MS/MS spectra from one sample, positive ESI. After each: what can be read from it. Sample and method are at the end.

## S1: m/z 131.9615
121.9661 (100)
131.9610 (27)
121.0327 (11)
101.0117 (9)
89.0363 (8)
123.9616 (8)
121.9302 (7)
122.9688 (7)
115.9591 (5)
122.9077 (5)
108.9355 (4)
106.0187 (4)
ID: Likely inorganic or metal-containing ion. This scan alone may not settle the call. Confidence 0.75. It comes off at 12.3 min.

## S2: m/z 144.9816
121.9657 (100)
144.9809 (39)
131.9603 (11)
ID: Likely inorganic or metal-containing ion. Confidence 0.80. It comes off at 12.3 min.

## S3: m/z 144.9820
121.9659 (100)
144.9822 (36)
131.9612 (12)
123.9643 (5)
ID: Likely inorganic or metal-containing ion. Confidence 0.80. It comes off at 12.8 min.

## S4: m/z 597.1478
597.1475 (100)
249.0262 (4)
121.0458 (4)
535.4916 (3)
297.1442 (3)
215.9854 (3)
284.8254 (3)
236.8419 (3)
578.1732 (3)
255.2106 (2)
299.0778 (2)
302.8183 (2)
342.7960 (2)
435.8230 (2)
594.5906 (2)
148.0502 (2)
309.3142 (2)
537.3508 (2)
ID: Likely siloxane background ion. This scan alone may not settle the call. Confidence 0.93. It comes off at 12.6 min.

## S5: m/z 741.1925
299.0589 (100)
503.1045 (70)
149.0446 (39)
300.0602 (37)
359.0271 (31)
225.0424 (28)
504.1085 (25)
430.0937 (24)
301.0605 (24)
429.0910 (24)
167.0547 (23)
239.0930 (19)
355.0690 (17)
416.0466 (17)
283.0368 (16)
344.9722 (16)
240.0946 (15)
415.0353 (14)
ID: Likely siloxane background ion. This scan alone may not settle the call. Confidence 0.93. It comes off at 12.7 min.

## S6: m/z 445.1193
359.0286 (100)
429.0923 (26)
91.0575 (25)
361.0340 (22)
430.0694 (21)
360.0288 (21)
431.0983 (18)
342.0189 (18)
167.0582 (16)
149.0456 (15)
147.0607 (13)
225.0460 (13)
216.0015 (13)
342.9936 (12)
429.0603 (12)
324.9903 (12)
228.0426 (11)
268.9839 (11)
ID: Likely siloxane background ion. This scan alone may not settle the call. Confidence 0.93. It comes off at 12.8 min.

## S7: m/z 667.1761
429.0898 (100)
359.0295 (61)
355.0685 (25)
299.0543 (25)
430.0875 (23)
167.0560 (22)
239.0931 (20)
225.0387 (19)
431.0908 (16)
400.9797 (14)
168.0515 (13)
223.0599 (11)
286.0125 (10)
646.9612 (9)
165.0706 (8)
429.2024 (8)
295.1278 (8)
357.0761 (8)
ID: Likely siloxane background ion. This scan alone may not settle the call. Confidence 0.93. It comes off at 12.1 min.

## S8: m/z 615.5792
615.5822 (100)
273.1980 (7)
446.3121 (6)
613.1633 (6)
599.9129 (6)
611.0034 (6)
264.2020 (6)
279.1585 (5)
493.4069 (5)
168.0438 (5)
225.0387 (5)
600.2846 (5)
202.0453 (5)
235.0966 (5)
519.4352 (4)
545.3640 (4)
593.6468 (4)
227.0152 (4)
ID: Ion formula C38H76N2NaO2+; adduct and structure open. This ion alone may not settle the call. It comes off at 13.0 min.

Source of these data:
Organism: Citrus sinensis
Acquired on: maXis 4G
Extract: ethanol
Strain: Valencia orange
Material: leaf
Project: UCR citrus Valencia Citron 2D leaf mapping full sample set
